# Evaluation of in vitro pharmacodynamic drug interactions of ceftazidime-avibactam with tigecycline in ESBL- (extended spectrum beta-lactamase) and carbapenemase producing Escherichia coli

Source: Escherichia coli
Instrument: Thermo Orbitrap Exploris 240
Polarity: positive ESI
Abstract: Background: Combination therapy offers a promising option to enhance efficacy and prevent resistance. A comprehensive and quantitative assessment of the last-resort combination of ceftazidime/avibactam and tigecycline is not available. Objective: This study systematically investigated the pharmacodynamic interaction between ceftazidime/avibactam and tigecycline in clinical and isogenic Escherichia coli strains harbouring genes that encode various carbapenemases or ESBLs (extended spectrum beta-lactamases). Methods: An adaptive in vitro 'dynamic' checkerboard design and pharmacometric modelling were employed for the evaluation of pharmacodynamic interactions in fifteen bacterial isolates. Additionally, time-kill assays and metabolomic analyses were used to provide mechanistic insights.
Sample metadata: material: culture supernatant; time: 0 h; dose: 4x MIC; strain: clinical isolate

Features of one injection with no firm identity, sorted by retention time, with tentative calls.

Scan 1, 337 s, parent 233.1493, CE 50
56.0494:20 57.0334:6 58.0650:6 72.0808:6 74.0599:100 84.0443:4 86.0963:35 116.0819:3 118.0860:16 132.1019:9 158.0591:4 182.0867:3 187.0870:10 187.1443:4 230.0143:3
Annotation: Ion C10H21N2O4+, likely [M+H]+ of C10H20N2O4; structure open. Class: Carboxylic acids and derivatives.
Peak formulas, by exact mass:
- 56.0494 = C3H6N+
- 57.0334 = C3H5O+
- 58.0650 = C3H8N+
- 72.0808 = C4H10N+
- 74.0599 = C3H8NO+
- 86.0963 = C5H12N+
- 118.0860 = C5H12NO2+
- 132.1019 = C6H14NO2+
- 187.1443 = C9H19N2O2+
Chance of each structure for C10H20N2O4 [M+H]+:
- Threonylleucine, CC(C)CC(NC(=O)C(N)C(C)O)C(=O)O: 30%
- Thr-Ile, CCC(C)C(NC(=O)C(N)C(C)O)C(=O)O: 10%
- not listed: 60%

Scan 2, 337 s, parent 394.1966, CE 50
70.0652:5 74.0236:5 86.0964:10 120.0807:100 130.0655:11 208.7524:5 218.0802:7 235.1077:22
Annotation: Ion C19H28N3O6+, likely [M+H]+ of C19H27N3O6; structure open. Class: Polypeptides.
Peak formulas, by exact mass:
- 70.0652 = C4H8N+
- 74.0236 = C2H4NO2+
- 86.0964 = C5H12N+
- 120.0807 = C8H10N+
- 130.0655 = C9H8N+
- 218.0802 = C12H12NO3+
- 235.1077 = C12H15N2O3+
Chance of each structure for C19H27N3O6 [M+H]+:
- Asp-Phe-Leu, CC(C)CC(NC(=O)C(Cc1ccccc1)NC(=O)C(N)CC(=O)O)C(=O)O: 30%
- Asp-Phe-Ile, CCC(C)C(NC(=O)C(Cc1ccccc1)NC(=O)C(N)CC(=O)O)C(=O)O: 18%
- not listed: 52%

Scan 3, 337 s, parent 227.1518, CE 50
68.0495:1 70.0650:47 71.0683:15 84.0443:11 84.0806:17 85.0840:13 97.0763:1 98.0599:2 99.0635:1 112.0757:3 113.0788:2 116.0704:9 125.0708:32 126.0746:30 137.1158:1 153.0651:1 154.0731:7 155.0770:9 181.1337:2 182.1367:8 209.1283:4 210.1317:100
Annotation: By mass alone: 125.0708 C6H9N2O+, 116.0704 C5H10NO2+, 84.0806 C5H10N+, 84.0443 C4H6NO+, 70.0650 C4H8N+. Possible markers: 84.0806 (lysine or pipecolate immonium), 70.0650 (proline immonium). No confident formula. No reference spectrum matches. The spectrum may be mixed.

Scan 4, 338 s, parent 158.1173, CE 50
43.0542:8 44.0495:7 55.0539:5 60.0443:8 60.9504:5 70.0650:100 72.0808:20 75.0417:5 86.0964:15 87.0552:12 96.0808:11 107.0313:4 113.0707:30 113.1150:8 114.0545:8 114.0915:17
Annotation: Ion C8H16NO2+, likely [M+H]+ of C8H15NO2; structure open.
Peak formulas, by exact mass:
- 43.0542 = C3H7+
- 44.0495 = C2H6N+
- 55.0539 = C4H7+
- 60.0443 = C2H6NO+
- 70.0650 = C4H8N+
- 72.0808 = C4H10N+
- 86.0964 = C5H12N+
- 96.0808 = C6H10N+
- 114.0545 = C5H8NO2+
- 114.0915 = C6H12NO+

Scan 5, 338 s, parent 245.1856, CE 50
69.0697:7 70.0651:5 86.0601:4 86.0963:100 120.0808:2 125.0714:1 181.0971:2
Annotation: Tentatively H-Leu-Ile-OH, CCC(C)C(NC(=O)C(N)CC(C)C)C(=O)O or a related isomer (C12H24N2O3, [M+H]+). Class: Carboxylic acids and derivatives.
Peak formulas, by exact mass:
- 69.0697 = C5H9+
- 70.0651 = C4H8N+
- 86.0963 = C5H12N+

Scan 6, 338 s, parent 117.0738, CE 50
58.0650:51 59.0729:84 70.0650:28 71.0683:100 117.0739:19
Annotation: Composition C5H10NO2+; not identified further. Class: Carboxylic acids and derivatives. The selected precursor is its M+1 isotope peak.

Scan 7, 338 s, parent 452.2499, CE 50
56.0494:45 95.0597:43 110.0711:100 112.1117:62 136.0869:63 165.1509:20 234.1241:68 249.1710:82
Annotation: Best ion formula, uncertain: C21H34N5O6+. A better scan would help confirm this.
Peak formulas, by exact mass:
- 56.0494 = C3H6N+
- 95.0597 = C5H7N2+
- 110.0711 = C5H8N3+
- 112.1117 = C7H14N+
- 136.0869 = C7H10N3+
- 234.1241 = C12H16N3O2+
- 249.1710 = C13H21N4O+

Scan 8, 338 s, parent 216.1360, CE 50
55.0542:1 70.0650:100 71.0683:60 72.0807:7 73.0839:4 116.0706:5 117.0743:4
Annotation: By mass alone: 116.0706 C5H10NO2+, 72.0807 C4H10N+, 70.0650 C4H8N+. Possible markers: 70.0650 (proline immonium). No confident formula. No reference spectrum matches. The spectrum may be mixed.

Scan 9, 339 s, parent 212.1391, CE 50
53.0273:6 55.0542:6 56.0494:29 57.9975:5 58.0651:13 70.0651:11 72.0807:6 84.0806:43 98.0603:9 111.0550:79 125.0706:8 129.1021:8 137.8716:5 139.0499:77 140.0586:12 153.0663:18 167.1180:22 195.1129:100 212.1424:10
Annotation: Ion C10H18N3O2+, likely [M+H]+ of C10H17N3O2; structure open.
Peak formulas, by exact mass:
- 55.0542 = C4H7+
- 56.0494 = C3H6N+
- 58.0651 = C3H8N+
- 70.0651 = C4H8N+
- 72.0807 = C4H10N+
- 84.0806 = C5H10N+
- 98.0603 = C5H8NO+
- 111.0550 = C5H7N2O+
- 125.0706 = C6H9N2O+
- 129.1021 = C6H13N2O+
- 139.0499 = C6H7N2O2+
- 140.0586 = C6H8N2O2+•
- 153.0663 = C7H9N2O2+
- 167.1180 = C9H15N2O+
- 195.1129 = C10H15N2O2+

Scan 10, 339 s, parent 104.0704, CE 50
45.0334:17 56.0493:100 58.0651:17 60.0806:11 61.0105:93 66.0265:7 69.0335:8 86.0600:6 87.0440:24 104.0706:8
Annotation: Ion C4H10NO2+, likely [M+H]+ of C4H9NO2; structure open.
Peak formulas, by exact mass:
- 45.0334 = C2H5O+
- 56.0493 = C3H6N+
- 58.0651 = C3H8N+
- 60.0806 = C3H10N+
- 69.0335 = C4H5O+
- 86.0600 = C4H8NO+
- 87.0440 = C4H7O2+
- 104.0706 = C4H10NO2+ (precursor)
Chance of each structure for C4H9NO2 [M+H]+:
- (3-aminooxetan-3-yl)methanol, NC1(CO)COC1: 11%
- not listed: 89%

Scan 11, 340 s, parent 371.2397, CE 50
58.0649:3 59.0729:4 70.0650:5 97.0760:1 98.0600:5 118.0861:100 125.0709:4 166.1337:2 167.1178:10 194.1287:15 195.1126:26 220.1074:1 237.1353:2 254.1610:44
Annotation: Ranked ion formulas (unconfirmed): C16H31N6O4+, score 0.60. If right, neutral C16H30N6O4, [M+H]+. Assuming C16H31N6O4+: assigned ions: 254.1610 C11H20N5O2+, 195.1126 C10H15N2O2+, 194.1287 C10H16N3O+, 167.1178 C9H15N2O+, 125.0709 C6H9N2O+, 118.0861 C5H12NO2+, 98.0600 C5H8NO+, 70.0650 C4H8N+. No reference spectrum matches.

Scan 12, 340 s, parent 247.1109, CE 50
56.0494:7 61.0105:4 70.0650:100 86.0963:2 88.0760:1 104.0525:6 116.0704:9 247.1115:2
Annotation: [M+H]+ of C10H18N2O3S; probably Methionylproline, CSCCC(N)C(=O)N1CCCC1C(=O)O or a near isomer. Class: Carboxylic acids and derivatives.
Peak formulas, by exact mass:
- 56.0494 = C3H6N+
- 70.0650 = C4H8N+
- 104.0525 = C4H10NS+
- 116.0704 = C5H10NO2+
- 247.1115 = C10H19N2O3S+ (precursor)
Chance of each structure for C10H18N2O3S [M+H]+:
- Methionylproline, CSCCC(N)C(=O)N1CCCC1C(=O)O: 73%
- Prolyl-Methionine, CSCCC(NC(=O)C1CCCN1)C(=O)O: 4%
- not listed: 23%

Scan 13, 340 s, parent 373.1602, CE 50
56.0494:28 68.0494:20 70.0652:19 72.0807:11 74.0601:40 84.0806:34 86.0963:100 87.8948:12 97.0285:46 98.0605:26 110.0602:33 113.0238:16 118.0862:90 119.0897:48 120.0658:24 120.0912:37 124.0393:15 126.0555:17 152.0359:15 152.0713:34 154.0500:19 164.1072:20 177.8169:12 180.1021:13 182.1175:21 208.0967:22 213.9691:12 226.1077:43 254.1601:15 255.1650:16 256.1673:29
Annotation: By mass alone: 164.1072 C10H14NO+, 154.0500 C7H8NO3+, 124.0393 C6H6NO2+, 120.0658 C4H10NO3+, 118.0862 C5H12NO2+, 110.0602 C6H8NO+, 97.0285 C5H5O2+, 86.0963 C5H12N+, 84.0806 C5H10N+, 74.0601 C3H8NO+, 72.0807 C4H10N+, 70.0652 C4H8N+, 68.0494 C4H6N+, 56.0494 C3H6N+. Possible markers: 86.0963 (leucine or isoleucine immonium), 84.0806 (lysine or pipecolate immonium), 70.0652 (proline immonium). No confident formula. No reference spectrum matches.

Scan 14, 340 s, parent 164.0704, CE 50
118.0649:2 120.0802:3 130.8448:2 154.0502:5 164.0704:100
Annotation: Best ion formula, uncertain: C9H10NO2+.

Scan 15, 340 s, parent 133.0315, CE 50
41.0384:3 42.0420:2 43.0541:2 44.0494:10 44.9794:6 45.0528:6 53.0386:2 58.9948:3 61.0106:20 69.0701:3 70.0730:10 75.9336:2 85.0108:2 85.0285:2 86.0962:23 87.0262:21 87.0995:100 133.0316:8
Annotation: No confident formula. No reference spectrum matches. The spectrum may be mixed.

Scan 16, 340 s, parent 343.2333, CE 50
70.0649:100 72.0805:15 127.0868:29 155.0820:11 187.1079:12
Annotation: Ion C16H31N4O4+, likely [M+H]+ of C16H30N4O4; structure open. The spectrum may be mixed.
Peak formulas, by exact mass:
- 70.0649 = C4H8N+
- 72.0805 = C4H10N+
- 127.0868 = C6H11N2O+
- 155.0820 = C7H11N2O2+
- 187.1079 = C8H15N2O3+
